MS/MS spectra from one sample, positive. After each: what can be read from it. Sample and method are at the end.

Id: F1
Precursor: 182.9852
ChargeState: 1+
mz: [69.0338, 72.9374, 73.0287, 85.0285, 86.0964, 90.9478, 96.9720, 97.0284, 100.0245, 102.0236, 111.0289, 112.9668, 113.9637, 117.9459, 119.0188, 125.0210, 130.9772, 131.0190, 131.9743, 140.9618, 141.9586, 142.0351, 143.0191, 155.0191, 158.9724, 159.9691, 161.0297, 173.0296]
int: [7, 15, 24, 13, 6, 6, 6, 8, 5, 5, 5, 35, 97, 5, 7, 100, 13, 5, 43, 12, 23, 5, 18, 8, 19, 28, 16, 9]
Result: Likely iron adduct ion: FeC5H7N2O2+. tR 15 s.

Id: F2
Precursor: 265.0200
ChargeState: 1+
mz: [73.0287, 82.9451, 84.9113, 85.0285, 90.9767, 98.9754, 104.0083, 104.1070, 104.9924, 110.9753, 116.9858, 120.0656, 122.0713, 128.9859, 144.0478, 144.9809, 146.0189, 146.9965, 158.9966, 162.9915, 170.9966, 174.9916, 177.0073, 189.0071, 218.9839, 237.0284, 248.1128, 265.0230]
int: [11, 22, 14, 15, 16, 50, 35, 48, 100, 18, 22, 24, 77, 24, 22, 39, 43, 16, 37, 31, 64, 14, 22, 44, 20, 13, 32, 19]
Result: Likely calcium adduct ion: CaC11H13O3S+. tR 16 s.

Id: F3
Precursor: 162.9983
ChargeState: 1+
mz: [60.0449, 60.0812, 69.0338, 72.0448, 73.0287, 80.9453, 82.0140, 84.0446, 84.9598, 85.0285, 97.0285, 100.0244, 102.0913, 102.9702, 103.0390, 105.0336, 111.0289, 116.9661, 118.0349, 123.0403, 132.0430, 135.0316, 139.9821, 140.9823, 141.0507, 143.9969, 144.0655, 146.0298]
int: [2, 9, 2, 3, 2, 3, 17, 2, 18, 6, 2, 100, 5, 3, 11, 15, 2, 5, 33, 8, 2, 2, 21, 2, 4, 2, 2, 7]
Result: Likely inorganic or metal-containing ion. This scan alone may not settle the call. tR 14 s.

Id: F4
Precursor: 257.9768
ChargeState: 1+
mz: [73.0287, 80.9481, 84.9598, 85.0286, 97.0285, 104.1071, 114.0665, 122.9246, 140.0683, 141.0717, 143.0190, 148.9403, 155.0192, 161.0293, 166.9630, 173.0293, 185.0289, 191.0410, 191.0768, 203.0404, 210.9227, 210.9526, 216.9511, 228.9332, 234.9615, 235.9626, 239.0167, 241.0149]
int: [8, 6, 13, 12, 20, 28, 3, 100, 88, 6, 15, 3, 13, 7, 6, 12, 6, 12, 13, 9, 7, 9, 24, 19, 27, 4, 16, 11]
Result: Likely inorganic or metal-containing ion. This scan alone may not settle the call. tR 15 s.

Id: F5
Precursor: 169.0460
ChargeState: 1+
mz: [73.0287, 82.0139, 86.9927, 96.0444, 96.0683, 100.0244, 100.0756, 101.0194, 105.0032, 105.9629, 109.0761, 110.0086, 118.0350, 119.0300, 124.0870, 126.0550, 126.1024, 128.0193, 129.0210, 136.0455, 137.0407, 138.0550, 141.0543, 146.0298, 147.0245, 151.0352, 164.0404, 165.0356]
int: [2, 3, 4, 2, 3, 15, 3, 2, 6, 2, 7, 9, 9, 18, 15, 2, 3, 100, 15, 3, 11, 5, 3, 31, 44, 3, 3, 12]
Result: Likely magnesium adduct ion: MgC5H9N2O3+. tR 15 s.

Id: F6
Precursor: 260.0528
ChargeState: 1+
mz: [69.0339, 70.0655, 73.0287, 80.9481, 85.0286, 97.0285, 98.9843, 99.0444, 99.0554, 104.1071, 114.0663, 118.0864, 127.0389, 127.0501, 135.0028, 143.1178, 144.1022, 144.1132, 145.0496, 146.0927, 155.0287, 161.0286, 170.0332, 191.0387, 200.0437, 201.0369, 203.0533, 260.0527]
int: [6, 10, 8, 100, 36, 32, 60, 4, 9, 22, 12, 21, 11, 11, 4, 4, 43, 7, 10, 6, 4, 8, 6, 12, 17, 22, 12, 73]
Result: Ion formula probably C6H15NO8P+. This scan alone may not settle the call. tR 18 s.

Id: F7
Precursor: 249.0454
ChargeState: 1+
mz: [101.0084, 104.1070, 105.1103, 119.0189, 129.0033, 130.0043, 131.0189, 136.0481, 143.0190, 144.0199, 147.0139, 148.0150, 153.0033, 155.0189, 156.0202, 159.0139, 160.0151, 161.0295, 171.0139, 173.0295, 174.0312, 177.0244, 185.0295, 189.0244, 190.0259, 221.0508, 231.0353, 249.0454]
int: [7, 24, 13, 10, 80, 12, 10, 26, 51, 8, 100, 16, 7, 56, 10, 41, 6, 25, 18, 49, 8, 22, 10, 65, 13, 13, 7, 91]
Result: Mass differences fit CO to 221.0508, C2H4O2 to 189.0244, CH2O2 + H2O to 185.0295. tR 16 s.

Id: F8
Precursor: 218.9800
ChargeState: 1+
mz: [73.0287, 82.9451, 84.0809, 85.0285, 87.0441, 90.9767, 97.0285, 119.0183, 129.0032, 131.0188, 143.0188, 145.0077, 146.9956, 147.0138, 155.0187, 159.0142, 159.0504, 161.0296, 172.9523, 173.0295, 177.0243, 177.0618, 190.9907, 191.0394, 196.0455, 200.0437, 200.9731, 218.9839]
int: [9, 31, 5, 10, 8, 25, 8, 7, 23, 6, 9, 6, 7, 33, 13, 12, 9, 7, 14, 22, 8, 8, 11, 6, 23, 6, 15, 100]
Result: Likely inorganic or metal-containing ion. This scan alone may not settle the call. tR 15 s.

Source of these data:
Sample origin: Homo sapiens
MS platform: Q Exactive
Sample: extract: ethanol-water (9:1); material: feces; method: C18 reverse phase, positive ESI, Q Exactive; time: day 0
